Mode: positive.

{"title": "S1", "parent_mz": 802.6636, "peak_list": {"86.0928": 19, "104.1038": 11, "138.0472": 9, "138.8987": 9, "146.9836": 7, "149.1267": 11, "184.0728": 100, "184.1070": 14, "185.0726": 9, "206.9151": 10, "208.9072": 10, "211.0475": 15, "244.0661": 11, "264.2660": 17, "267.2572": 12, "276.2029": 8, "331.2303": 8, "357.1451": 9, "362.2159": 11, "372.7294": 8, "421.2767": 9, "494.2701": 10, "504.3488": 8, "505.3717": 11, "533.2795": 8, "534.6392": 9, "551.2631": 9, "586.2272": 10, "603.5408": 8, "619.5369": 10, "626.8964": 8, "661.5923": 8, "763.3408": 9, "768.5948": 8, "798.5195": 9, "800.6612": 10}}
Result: A weak lead: PC O-38:1, C46H92NO7P, [M+H]+. RT = 8.3 min

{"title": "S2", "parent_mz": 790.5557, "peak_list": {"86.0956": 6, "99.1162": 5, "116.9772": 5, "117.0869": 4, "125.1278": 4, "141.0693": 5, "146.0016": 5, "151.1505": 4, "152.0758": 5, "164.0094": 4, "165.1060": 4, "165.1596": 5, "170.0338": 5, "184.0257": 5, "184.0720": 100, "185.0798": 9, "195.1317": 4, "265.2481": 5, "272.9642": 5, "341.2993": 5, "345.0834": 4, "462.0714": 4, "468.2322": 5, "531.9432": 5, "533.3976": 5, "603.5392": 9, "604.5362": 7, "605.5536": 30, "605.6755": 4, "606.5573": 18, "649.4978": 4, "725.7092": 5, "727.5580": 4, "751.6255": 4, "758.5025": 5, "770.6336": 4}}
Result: A weak lead: PS 36:1, C42H80NO10P, [M+H]+. (p = 0.58). RT = 8.7 min.
Fragment ions: m/z 606.5573 C35H77NO4P+ | m/z 605.5536 C39H73O4+ | m/z 604.5362 C35H75NO4P+ | m/z 533.3976 C29H58O6P+ | m/z 468.2322 C20H39NO9P+ | m/z 185.0798 C9H13O4+ | m/z 164.0094 C4H7NO4P+ | m/z 141.0693 C11H9+ | m/z 99.1162 C7H15+ | m/z 86.0956 C5H12N+

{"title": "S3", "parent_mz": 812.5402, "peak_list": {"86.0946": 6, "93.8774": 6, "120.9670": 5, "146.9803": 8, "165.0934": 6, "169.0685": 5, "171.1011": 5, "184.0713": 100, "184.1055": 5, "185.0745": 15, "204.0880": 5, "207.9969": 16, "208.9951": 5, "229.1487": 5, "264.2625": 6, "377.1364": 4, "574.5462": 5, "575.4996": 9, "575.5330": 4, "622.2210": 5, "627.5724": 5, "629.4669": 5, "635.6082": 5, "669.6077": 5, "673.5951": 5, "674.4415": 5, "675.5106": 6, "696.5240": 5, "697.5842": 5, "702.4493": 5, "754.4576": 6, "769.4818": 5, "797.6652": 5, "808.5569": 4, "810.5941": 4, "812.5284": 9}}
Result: Ion C44H79NO10P+, likely [M+H]+ of C44H78NO10P; structure open. Class: Glycerophospholipids. (p = 0.74). RT = 9.0 min.
Fragment ions: m/z 754.4576 C40H69NO10P+ (loss of C4H10) | m/z 696.5240 C40H75NO6P+ | m/z 675.5106 C41H72O5P+ | m/z 674.4415 C35H65NO9P+ | m/z 629.4669 C39H66O4P+ | m/z 627.5724 C42H75O3+ | m/z 575.4996 C37H67O4+ | m/z 171.1011 C9H15O3+ | m/z 120.9670 C2H2O4P+

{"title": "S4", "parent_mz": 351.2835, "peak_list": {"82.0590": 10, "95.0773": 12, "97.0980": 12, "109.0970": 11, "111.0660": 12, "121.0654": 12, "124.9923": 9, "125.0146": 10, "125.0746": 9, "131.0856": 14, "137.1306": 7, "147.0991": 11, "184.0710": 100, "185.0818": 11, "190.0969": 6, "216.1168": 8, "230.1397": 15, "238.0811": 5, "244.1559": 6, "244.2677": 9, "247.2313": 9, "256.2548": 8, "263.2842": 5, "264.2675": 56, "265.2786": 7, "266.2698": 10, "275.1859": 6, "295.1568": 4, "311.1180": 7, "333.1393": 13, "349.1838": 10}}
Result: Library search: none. No confident formula. By mass alone: 131.0856 C10H11+, 121.0654 C8H9O+. RT = 9.2 min

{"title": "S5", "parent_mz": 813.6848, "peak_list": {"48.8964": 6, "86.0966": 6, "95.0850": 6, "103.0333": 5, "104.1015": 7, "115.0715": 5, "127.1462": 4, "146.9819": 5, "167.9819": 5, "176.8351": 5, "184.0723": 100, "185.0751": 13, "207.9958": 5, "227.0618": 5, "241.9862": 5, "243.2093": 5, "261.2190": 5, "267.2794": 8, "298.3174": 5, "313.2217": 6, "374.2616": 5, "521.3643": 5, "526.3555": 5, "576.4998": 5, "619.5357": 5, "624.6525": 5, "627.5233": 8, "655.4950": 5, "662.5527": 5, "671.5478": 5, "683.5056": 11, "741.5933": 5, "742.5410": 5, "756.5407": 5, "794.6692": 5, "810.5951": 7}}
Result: Likely the lipid SM 42:2;O2 (C47H93N2O6P, [M+H]+). (p = 0.74). RT = 9.3 min.
Fragment ions: m/z 741.5933 C42H82N2O6P+ (loss of C5H12) | m/z 671.5478 C38H76N2O5P+ | m/z 313.2217 C13H34N2O4P+ | m/z 267.2794 C17H35N2+ | m/z 261.2190 C18H29O+ | m/z 243.2093 C18H27+ | m/z 95.0850 C7H11+ | m/z 86.0966 C5H12N+

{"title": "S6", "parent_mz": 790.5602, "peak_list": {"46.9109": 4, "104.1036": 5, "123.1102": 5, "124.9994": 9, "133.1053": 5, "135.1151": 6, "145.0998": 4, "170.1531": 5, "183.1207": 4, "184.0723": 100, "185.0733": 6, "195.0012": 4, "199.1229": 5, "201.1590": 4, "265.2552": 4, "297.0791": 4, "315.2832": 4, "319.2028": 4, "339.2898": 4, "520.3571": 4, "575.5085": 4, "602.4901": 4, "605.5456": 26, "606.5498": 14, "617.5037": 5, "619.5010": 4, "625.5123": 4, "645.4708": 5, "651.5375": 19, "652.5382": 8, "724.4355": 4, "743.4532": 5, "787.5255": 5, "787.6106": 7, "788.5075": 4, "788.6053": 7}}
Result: Likely the lipid PC 34:2;O2 (C42H80NO10P, [M+H]+). (p = 0.74). RT = 9.7 min.
Fragment ions: m/z 617.5037 C39H70O3P+ | m/z 605.5456 C39H73O4+ | m/z 339.2898 C21H39O3+ | m/z 170.1531 C10H20NO+ | m/z 135.1151 C10H15+ | m/z 124.9994 C2H6O4P+

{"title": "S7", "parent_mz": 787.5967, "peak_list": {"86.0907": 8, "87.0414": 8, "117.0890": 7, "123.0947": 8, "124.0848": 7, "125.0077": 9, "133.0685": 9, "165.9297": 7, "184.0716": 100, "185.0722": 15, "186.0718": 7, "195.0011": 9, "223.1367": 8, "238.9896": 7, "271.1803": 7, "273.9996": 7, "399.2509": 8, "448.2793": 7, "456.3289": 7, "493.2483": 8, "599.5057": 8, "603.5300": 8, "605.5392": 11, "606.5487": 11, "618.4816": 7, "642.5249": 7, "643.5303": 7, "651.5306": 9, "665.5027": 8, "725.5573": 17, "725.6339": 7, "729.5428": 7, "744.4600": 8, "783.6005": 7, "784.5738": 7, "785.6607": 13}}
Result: Best ion formula, uncertain: C43H84N2O8P+. RT = 10.3 min.
Fragment ions: m/z 729.5428 C41H78O8P+ (loss of C2H6N2) | m/z 725.5573 C41H78N2O6P+ (loss of C2H6O2) | m/z 618.4816 C34H69NO6P+ | m/z 448.2793 C22H43NO6P+

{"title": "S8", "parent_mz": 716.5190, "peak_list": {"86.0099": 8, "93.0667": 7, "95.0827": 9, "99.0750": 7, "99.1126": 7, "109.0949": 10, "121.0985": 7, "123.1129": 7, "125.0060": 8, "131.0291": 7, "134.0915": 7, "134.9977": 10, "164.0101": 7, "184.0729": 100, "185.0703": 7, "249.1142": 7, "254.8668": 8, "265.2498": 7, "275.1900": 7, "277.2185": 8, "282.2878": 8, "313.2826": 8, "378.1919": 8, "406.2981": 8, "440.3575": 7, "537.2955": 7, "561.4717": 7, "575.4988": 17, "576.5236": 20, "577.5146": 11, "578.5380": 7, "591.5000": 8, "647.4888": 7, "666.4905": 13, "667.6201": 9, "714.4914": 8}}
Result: Best ion formula, uncertain: C39H75NO8P+. Class: Glycerophospholipids. (p = 0.74). RT = 10.5 min.
Fragment ions: m/z 591.5000 C37H67O5+ | m/z 577.5146 C37H69O4+ | m/z 575.4988 C37H67O4+ | m/z 265.2498 C18H33O+ | m/z 164.0101 C4H7NO4P+

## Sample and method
Study organism: Homo sapiens
Acquired on: maXis
Preparation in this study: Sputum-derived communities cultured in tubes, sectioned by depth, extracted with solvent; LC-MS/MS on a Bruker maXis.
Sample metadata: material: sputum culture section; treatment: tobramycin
Project: 3D WinCF Tubes
